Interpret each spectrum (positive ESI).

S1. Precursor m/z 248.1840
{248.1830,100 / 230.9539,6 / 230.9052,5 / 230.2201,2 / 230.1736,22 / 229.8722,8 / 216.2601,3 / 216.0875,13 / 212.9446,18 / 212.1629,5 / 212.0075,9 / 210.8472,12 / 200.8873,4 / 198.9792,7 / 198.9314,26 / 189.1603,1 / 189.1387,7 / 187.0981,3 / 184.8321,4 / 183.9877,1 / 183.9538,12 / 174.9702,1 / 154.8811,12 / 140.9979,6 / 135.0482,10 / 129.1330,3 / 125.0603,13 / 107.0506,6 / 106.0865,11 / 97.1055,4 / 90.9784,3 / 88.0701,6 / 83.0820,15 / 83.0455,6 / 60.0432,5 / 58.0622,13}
Best ion formula, uncertain: C12H26NO4+. RT 5.1 min.

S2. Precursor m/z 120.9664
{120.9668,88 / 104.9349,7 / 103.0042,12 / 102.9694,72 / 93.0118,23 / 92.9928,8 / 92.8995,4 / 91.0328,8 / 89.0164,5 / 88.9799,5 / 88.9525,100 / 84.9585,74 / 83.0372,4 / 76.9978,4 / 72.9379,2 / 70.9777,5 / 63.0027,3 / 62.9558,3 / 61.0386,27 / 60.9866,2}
Reads as inorganic or metal-containing ion. Estimated probability 0.80. RT 5.8 min.

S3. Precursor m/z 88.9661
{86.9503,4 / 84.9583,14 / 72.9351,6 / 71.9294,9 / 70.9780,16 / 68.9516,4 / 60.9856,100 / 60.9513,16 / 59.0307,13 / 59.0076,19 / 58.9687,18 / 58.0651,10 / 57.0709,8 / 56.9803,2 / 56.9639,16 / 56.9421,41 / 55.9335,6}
Reads as inorganic or metal-containing ion. Estimated probability 0.80. RT 5.7 min.

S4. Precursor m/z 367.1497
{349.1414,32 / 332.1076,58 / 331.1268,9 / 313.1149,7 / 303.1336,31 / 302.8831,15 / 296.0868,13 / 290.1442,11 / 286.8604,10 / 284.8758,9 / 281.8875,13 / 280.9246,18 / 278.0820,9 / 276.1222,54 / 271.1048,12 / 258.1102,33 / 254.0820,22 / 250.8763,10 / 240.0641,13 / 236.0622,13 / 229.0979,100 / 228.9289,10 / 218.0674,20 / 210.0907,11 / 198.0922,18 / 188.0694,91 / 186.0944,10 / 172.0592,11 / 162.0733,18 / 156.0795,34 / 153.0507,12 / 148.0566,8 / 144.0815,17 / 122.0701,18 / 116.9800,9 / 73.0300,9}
Best ion formula, uncertain: C17H23N2O7+. This scan alone may not settle the call. RT 5.4 min.

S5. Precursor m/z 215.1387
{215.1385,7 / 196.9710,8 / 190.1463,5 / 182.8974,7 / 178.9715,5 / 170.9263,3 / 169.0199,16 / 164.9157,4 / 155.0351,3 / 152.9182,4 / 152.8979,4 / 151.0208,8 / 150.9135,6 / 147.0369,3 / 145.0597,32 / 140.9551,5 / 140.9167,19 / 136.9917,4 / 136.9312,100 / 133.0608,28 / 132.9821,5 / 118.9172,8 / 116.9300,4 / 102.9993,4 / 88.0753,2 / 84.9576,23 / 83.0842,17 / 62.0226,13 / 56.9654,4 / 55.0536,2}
Not annotated. RT 5.5 min.

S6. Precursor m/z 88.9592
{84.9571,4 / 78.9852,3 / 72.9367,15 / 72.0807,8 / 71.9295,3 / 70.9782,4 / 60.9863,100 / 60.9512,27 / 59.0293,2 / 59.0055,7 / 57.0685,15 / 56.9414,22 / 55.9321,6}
Reads as inorganic or metal-containing ion. Estimated probability 0.80. RT 5.1 min.

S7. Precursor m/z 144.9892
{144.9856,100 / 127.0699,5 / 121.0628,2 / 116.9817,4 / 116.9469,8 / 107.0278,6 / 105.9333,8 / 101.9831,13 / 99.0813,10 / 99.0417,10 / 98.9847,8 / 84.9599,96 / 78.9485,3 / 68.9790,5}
Reads as inorganic or metal-containing ion. Estimated probability 0.80. RT 5.8 min.

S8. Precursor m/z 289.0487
{262.8258,5 / 252.9010,12 / 244.1432,7 / 243.0419,100 = C9H11N2O4S+ loss of CH2O2 / 242.9186,5 / 224.8938,9 / 214.9113,3 / 210.8531,4 / 206.8986,5 / 199.0532,29 = C8H11N2O2S+ loss of C2H2O4 / 197.0348,14 / 192.8842,7 / 188.0444,4 / 170.0273,9 = C7H8NO2S+ / 157.0837,4 / 156.0113,29 = C6H6NO2S+ / 155.0224,4 / 98.9732,8 = H3O4S+ / 90.9725,4 / 84.9579,9 / 81.9986,8}
Best ion formula, uncertain: C10H13N2O6S+. Estimated probability 0.53. RT 5.5 min.

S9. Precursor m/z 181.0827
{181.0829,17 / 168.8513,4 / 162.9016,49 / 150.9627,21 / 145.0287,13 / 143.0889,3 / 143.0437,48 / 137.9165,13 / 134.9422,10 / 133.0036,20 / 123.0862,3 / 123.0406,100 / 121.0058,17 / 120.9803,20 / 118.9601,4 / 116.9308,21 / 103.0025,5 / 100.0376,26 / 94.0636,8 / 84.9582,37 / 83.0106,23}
Unassigned. RT 5.4 min.

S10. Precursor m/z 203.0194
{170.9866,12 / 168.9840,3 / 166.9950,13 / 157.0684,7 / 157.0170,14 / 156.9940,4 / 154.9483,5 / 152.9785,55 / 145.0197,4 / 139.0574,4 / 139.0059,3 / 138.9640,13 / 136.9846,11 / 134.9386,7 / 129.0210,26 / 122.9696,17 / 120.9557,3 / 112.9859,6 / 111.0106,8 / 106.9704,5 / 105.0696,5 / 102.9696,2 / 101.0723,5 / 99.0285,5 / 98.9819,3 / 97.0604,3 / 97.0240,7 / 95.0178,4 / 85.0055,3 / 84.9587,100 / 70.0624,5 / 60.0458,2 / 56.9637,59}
Reads as inorganic or metal-containing ion. Estimated probability 0.80. RT 5.3 min.

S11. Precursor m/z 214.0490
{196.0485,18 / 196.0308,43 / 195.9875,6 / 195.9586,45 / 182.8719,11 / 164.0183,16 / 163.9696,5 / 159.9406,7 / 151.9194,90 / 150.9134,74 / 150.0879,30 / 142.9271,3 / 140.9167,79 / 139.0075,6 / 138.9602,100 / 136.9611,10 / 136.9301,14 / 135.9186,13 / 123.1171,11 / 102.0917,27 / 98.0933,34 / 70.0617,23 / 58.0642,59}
Unassigned. RT 5.7 min.

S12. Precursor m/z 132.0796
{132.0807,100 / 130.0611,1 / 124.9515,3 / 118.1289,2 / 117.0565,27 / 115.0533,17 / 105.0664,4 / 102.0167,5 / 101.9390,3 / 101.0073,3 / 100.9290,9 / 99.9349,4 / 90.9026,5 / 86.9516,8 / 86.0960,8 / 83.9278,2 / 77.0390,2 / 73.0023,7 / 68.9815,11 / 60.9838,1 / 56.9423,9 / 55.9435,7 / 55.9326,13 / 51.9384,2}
Ion formula C9H10N+; adduct and structure open. RT 5.5 min.

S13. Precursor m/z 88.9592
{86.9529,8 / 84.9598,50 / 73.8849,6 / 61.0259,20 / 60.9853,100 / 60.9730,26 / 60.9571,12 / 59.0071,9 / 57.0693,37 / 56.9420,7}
Reads as inorganic or metal-containing ion. Estimated probability 0.80. RT 5.7 min.

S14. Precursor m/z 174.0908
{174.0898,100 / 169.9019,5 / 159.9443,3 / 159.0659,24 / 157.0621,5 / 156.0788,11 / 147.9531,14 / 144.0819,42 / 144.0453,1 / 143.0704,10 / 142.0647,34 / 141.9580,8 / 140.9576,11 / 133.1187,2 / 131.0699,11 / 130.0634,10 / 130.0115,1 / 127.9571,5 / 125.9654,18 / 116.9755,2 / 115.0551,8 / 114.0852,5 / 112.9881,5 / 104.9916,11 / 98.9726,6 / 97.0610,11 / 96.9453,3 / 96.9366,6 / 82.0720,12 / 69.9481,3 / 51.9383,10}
C11H12NO+; most likely C11H11NO as [M+H]+. No structure assigned. RT 5.6 min.

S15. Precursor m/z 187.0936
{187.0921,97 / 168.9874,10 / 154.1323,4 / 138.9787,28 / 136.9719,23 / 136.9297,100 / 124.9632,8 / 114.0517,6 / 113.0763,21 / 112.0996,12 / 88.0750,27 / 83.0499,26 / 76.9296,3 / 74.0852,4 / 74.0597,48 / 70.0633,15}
No confident match or formula. RT 5.2 min.

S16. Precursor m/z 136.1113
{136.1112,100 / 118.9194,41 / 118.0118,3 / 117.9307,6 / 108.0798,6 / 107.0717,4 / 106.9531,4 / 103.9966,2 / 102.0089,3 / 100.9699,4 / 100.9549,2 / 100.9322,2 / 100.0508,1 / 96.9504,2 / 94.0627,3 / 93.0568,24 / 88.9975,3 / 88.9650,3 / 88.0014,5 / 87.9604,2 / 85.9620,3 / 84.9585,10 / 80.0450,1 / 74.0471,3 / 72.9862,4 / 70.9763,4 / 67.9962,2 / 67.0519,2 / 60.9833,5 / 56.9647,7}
Best ion formula, uncertain: C9H14N+. RT 5.2 min.

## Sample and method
Species: Mus musculus
MS platform: 6545 Q-TOF LC/MS
Study design: Bronchoalveolar lavage fluid from mice with or without induced acute respiratory distress syndrome (ARDS) was profiled by untargeted LC-MS/MS. ARDS mice received sham, LPS, or engineered extracellular vesicles (IL4 or IL10) treatments, compared with healthy controls.
Preparation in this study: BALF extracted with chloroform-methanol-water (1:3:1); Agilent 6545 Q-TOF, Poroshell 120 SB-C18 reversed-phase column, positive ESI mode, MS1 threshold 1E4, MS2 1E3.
Treatment: ARDS, LPS
Health: ARDS
Extract: chloroform-methanol-water (1:3:1)
Material: bronchoalveolar lavage fluid
Latitude and longitude as deposited: 40.00 N, 83.02 W
Project: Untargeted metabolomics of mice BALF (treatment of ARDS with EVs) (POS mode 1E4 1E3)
